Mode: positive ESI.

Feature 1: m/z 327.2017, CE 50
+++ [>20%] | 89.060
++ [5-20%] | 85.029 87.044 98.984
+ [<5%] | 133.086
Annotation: [M+H]+ of C14H30O8; best candidate, uncertain: heptaethylene glycol, OCCOCCOCCOCCOCCOCCOCCO. Likely class: Organooxygen compounds. (p = 0.69).
Ranked candidates for C14H30O8 [M+H]+: heptaethylene glycol, OCCOCCOCCOCCOCCOCCOCCO: 69% | not listed: 31%
Peak formulas, by exact mass: 133.086: C6H13O3+ loss of C8H18O5 | 89.060: C4H9O2+ | 87.044: C4H7O2+ | 85.029: C4H5O2+

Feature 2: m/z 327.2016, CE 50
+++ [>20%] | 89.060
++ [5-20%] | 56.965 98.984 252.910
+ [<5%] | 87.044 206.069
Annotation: [M+H]+ of C14H30O8; best candidate, uncertain: heptaethylene glycol, OCCOCCOCCOCCOCCOCCOCCO. Likely class: Organooxygen compounds. (p = 0.62).
Ranked candidates for C14H30O8 [M+H]+: heptaethylene glycol, OCCOCCOCCOCCOCCOCCOCCO: 62% | not listed: 38%
Peak formulas, by exact mass: 89.060: C4H9O2+ | 87.044: C4H7O2+

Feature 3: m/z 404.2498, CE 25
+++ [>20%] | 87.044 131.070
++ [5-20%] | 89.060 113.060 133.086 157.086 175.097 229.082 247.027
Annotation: Fragments with one fitting formula: 157.086 C8H13O3+, 133.086 C6H13O3+, 131.070 C6H11O3+, 113.060 C6H9O2+, 89.060 C4H9O2+, 87.044 C4H7O2+.

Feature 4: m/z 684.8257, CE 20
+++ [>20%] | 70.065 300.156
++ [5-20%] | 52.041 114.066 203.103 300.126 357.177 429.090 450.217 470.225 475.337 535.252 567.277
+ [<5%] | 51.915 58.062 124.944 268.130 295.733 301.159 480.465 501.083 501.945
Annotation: Fragments with one fitting formula: 114.066 C4H8N3O+, 70.065 C4H8N+. Possible markers: 70.065 (proline immonium).

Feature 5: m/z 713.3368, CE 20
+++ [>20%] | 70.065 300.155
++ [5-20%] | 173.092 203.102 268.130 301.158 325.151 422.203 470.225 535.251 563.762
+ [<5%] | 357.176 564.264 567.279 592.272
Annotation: Fragments with one fitting formula: 173.092 C7H13N2O3+, 70.065 C4H8N+. Possible markers: 70.065 (proline immonium).

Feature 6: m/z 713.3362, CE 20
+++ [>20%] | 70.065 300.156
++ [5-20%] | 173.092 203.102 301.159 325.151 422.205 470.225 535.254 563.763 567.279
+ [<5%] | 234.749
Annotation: Fragments with one fitting formula: 173.092 C7H13N2O3+, 70.065 C4H8N+. Possible markers: 70.065 (proline immonium).

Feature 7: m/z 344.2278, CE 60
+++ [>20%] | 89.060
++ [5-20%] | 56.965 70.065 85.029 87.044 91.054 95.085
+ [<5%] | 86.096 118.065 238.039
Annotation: [M+NH4]+ of C14H30O8; best candidate, uncertain: heptaethylene glycol, OCCOCCOCCOCCOCCOCCOCCO. Likely class: Organooxygen compounds. (p = 0.56).
Ranked candidates for C14H30O8 [M+NH4]+: heptaethylene glycol, OCCOCCOCCOCCOCCOCCOCCO: 56% | not listed: 44%
Peak formulas, by exact mass: 95.085: C7H11+ | 91.054: C7H7+ | 89.060: C4H9O2+ | 87.044: C4H7O2+ | 85.029: C4H5O2+

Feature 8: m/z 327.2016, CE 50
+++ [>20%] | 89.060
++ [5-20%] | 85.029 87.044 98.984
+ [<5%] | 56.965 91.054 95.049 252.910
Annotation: [M+H]+ of C14H30O8; best candidate, uncertain: heptaethylene glycol, OCCOCCOCCOCCOCCOCCOCCO. (p = 0.68).
Ranked candidates for C14H30O8 [M+H]+: heptaethylene glycol, OCCOCCOCCOCCOCCOCCOCCO: 68% | not listed: 32%
Peak formulas, by exact mass: 95.049: C6H7O+ | 91.054: C7H7+ | 89.060: C4H9O2+ | 87.044: C4H7O2+ | 85.029: C4H5O2+

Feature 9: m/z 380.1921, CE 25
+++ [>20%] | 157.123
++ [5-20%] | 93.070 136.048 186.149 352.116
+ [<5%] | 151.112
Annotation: Best ion formula, uncertain: C16H30NO9+. Another ion of the same compound would help confirm this. (p = 0.79).
Peak formulas, by exact mass: 186.149: C10H20NO2+ loss of C6H10O7 | 157.123: C9H17O2+ | 151.112: C10H15O+ | 93.070: C7H9+

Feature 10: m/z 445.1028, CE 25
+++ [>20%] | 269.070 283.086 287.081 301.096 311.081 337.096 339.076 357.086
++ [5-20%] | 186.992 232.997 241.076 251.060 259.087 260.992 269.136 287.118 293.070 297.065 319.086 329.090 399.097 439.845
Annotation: Mass differences fit CH2O2 to 399.097, C6H8O6 to 269.070.

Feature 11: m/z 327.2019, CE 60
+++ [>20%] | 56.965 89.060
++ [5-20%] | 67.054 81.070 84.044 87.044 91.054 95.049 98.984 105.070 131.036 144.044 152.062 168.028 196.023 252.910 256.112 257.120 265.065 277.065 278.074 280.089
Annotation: [M+H]+ of C14H30O8; best candidate, uncertain: heptaethylene glycol, OCCOCCOCCOCCOCCOCCOCCO. (p = 0.62).
Ranked candidates for C14H30O8 [M+H]+: heptaethylene glycol, OCCOCCOCCOCCOCCOCCOCCO: 62% | not listed: 38%
Peak formulas, by exact mass: 105.070: C8H9+ | 95.049: C6H7O+ | 91.054: C7H7+ | 89.060: C4H9O2+ | 87.044: C4H7O2+ | 81.070: C6H9+ | 67.054: C5H7+

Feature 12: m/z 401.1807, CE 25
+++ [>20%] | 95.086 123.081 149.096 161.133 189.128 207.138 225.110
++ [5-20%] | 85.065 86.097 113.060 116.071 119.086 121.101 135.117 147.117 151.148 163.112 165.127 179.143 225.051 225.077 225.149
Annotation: Mass differences fit C6H8O6 to 225.149. Fragments with one fitting formula: 165.127 C11H17O+, 163.112 C11H15O+, 161.133 C12H17+, 151.148 C11H19+, 149.096 C10H13O+, 147.117 C11H15+, 135.117 C10H15+, 123.081 C8H11O+, 121.101 C9H13+, 119.086 C9H11+, 116.071 C5H10NO2+, 113.060 C6H9O2+, 95.086 C7H11+, 86.097 C5H12N+, 85.065 C5H9O+.

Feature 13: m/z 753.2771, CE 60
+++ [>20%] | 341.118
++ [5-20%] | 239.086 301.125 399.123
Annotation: Tentative formulas, best first: C40H41N4O11+, score 0.11.

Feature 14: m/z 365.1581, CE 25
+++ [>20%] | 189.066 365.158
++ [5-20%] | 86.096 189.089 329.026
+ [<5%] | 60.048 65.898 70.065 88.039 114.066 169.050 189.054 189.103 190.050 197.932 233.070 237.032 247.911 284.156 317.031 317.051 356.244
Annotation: Fragments with one fitting formula: 169.050 C8H9O4+, 114.066 C4H8N3O+, 88.039 C3H6NO2+, 86.096 C5H12N+, 70.065 C4H8N+. Possible markers: 86.096 (leucine or isoleucine immonium).

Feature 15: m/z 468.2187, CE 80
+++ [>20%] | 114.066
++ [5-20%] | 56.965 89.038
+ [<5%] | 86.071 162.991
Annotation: Fragments with one fitting formula: 114.066 C4H8N3O+, 89.038 C7H5+.

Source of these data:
Organism listed for the study: Homo sapiens
Title: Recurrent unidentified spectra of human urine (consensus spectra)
